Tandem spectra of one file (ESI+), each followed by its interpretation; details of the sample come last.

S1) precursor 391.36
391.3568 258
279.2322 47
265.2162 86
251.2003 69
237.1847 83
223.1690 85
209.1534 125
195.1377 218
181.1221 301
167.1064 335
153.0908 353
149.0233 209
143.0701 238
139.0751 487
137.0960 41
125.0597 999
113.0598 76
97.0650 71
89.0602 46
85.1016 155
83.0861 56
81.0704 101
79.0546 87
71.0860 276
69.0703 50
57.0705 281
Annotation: Fragments with one fitting formula: 143.0701 C7H11O3+, 125.0597 C7H9O2+, 113.0598 C6H9O2+, 97.0650 C6H9O+, 85.1016 C6H13+, 83.0861 C6H11+, 81.0704 C6H9+, 79.0546 C6H7+, 71.0860 C5H11+. tR 9.0 min.

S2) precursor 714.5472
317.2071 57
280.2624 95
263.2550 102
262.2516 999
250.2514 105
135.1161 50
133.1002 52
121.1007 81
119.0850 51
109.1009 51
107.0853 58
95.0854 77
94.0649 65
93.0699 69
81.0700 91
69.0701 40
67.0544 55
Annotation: Fragments with one fitting formula: 109.1009 C8H13+, 107.0853 C8H11+, 95.0854 C7H11+, 94.0649 C6H8N+, 93.0699 C7H9+, 81.0700 C6H9+, 67.0544 C5H7+. tR 9.0 min.

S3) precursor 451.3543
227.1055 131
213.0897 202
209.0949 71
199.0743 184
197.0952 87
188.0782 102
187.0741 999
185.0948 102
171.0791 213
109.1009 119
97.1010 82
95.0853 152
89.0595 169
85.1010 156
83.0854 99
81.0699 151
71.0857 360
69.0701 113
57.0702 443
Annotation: Fragments with one fitting formula: 109.1009 C8H13+, 97.1010 C7H13+, 95.0853 C7H11+, 89.0595 C4H9O2+, 85.1010 C6H13+, 83.0854 C6H11+, 81.0699 C6H9+, 71.0857 C5H11+, 69.0701 C5H9+, 57.0702 C4H9+. Commonly read as 89.0595 (polyethylene glycol unit), though other structures fit. tR 9.0 min.

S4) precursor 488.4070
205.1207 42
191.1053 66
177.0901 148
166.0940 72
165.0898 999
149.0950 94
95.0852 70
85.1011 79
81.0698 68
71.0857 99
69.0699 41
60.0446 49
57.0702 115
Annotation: Fragments with one fitting formula: 95.0852 C7H11+, 85.1011 C6H13+, 81.0698 C6H9+, 71.0857 C5H11+, 57.0702 C4H9+. tR 9.0 min.

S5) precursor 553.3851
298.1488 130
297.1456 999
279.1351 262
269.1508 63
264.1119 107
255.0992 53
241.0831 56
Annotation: Unassigned. tR 9.0 min.

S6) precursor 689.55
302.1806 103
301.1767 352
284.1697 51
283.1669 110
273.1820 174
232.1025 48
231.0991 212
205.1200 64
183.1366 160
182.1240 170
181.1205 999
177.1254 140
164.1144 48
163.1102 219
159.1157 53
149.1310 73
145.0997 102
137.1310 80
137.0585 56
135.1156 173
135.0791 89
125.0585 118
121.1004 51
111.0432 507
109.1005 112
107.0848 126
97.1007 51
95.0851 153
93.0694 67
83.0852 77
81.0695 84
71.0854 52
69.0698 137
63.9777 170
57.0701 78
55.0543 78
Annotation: Fragments with one fitting formula: 83.0852 C6H11+, 81.0695 C6H9+, 71.0854 C5H11+, 69.0698 C5H9+, 57.0701 C4H9+, 55.0543 C4H7+. tR 9.1 min.

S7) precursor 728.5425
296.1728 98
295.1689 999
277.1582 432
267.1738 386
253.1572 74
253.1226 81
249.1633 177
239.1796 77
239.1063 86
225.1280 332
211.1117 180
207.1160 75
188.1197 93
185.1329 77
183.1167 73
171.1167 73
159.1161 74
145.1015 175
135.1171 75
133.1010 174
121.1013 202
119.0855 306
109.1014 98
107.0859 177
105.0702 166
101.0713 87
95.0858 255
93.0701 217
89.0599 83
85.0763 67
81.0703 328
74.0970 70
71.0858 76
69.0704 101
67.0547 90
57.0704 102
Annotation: Fragments with one fitting formula: 171.1167 C13H15+, 119.0855 C9H11+, 109.1014 C8H13+, 107.0859 C8H11+, 105.0702 C8H9+, 101.0713 C4H9N2O+, 95.0858 C7H11+, 93.0701 C7H9+, 89.0599 C4H9O2+, 85.0763 C4H9N2+, 81.0703 C6H9+, 74.0970 C4H12N+, 71.0858 C5H11+, 69.0704 C5H9+, 67.0547 C5H7+, 57.0704 C4H9+. tR 9.2 min.

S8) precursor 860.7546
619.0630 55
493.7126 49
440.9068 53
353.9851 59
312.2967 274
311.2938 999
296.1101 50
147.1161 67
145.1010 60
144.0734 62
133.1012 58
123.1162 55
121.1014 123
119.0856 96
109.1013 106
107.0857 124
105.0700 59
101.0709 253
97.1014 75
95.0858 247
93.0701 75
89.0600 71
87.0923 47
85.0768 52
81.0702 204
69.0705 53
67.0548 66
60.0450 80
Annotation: Fragments with one fitting formula: 119.0856 C9H11+, 109.1013 C8H13+, 107.0857 C8H11+, 105.0700 C8H9+, 101.0709 C4H9N2O+, 97.1014 C7H13+, 95.0858 C7H11+, 93.0701 C7H9+, 89.0600 C4H9O2+, 81.0702 C6H9+, 69.0705 C5H9+, 67.0548 C5H7+, 60.0450 C2H6NO+. tR 9.2 min.

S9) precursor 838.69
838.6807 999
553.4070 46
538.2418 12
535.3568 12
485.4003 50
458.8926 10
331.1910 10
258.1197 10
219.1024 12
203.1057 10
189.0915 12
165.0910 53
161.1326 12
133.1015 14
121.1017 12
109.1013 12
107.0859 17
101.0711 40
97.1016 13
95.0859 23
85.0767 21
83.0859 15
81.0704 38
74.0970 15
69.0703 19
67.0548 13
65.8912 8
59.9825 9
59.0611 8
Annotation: Fragments with one fitting formula: 161.1326 C12H17+, 109.1013 C8H13+, 107.0859 C8H11+, 101.0711 C4H9N2O+, 97.1016 C7H13+, 95.0859 C7H11+, 85.0767 C4H9N2+, 83.0859 C6H11+, 81.0704 C6H9+, 74.0970 C4H12N+, 69.0703 C5H9+, 67.0548 C5H7+. tR 9.3 min.

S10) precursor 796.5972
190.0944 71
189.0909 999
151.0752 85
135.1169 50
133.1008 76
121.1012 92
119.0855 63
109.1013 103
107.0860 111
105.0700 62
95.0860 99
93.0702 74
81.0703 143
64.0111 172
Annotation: Fragments with one fitting formula: 119.0855 C9H11+, 109.1013 C8H13+, 107.0860 C8H11+, 105.0700 C8H9+, 95.0860 C7H11+, 93.0702 C7H9+, 81.0703 C6H9+. tR 9.3 min.

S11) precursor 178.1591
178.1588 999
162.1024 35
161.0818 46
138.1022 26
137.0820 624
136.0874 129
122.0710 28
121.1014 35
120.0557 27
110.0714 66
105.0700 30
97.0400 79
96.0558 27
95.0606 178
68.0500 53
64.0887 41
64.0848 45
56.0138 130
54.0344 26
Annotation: Fragments with one fitting formula: 68.0500 C4H6N+. tR 9.3 min.

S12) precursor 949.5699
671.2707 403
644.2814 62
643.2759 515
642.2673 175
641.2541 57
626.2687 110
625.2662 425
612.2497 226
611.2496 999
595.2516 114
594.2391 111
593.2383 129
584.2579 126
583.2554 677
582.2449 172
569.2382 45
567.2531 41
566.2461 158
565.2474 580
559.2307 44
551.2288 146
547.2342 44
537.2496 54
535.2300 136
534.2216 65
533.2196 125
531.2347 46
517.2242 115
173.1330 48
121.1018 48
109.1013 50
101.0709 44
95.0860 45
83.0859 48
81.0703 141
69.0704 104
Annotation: Fragments with one fitting formula: 81.0703 C6H9+, 69.0704 C5H9+. tR 9.4 min.

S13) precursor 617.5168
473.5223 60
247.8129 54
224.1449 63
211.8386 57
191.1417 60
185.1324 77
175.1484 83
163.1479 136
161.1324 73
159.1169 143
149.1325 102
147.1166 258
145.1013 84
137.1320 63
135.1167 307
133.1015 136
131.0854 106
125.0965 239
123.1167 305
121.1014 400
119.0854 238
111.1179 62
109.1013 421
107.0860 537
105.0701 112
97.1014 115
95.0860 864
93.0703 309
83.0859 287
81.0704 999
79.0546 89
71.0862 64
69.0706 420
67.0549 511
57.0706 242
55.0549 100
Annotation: Fragments with one fitting formula: 163.1479 C12H19+, 161.1324 C12H17+, 159.1169 C12H15+, 149.1325 C11H17+, 147.1166 C11H15+, 131.0854 C10H11+, 125.0965 C8H13O+, 123.1167 C9H15+, 119.0854 C9H11+, 109.1013 C8H13+, 107.0860 C8H11+, 105.0701 C8H9+, 97.1014 C7H13+, 95.0860 C7H11+, 93.0703 C7H9+, 83.0859 C6H11+, 81.0704 C6H9+, 79.0546 C6H7+. tR 9.4 min.

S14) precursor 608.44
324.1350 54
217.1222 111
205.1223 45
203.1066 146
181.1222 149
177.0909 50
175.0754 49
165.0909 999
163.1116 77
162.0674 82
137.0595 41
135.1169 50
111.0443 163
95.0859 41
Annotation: Fragments with one fitting formula: 163.1116 C11H15O+, 111.0443 C6H7O2+. tR 9.4 min.

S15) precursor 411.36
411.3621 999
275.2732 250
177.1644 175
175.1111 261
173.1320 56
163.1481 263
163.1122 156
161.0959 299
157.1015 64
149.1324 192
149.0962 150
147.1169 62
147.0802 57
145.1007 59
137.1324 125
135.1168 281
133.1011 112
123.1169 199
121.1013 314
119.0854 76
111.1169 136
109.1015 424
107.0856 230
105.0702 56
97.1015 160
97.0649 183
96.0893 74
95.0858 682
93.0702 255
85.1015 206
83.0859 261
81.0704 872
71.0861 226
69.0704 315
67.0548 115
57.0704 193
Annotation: Fragments with one fitting formula: 163.1481 C12H19+, 163.1122 C11H15O+, 161.0959 C11H13O+, 157.1015 C12H13+, 149.1324 C11H17+, 149.0962 C10H13O+, 147.1169 C11H15+, 147.0802 C10H11O+, 137.1324 C10H17+, 123.1169 C9H15+, 119.0854 C9H11+, 111.1169 C8H15+, 109.1015 C8H13+, 107.0856 C8H11+, 105.0702 C8H9+, 97.1015 C7H13+, 97.0649 C6H9O+, 95.0858 C7H11+, 93.0702 C7H9+, 85.1015 C6H13+, 83.0859 C6H11+, 81.0704 C6H9+, 71.0861 C5H11+, 69.0704 C5H9+, 67.0548 C5H7+, 57.0704 C4H9+. tR 9.7 min.

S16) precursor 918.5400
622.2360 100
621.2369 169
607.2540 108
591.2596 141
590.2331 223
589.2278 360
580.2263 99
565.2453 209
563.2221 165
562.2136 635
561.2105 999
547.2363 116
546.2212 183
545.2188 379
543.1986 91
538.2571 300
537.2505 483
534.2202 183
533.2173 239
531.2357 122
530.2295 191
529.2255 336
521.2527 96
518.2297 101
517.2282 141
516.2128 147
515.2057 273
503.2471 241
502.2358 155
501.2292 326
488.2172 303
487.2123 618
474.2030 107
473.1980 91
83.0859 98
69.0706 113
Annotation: Fragments with one fitting formula: 83.0859 C6H11+. tR 9.8 min.

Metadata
Species: Euphorbiaceae
Acquired on: Q-Exactive Plus
Preparation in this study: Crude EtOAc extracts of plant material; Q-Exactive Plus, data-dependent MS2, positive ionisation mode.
Setting: New Caledonia
Method: Q-Exactive Plus, ddMS2, positive mode
Material: plant crude extract
Extract: ethyl acetate
Title: New Caledonian Euphorbiaceae part1
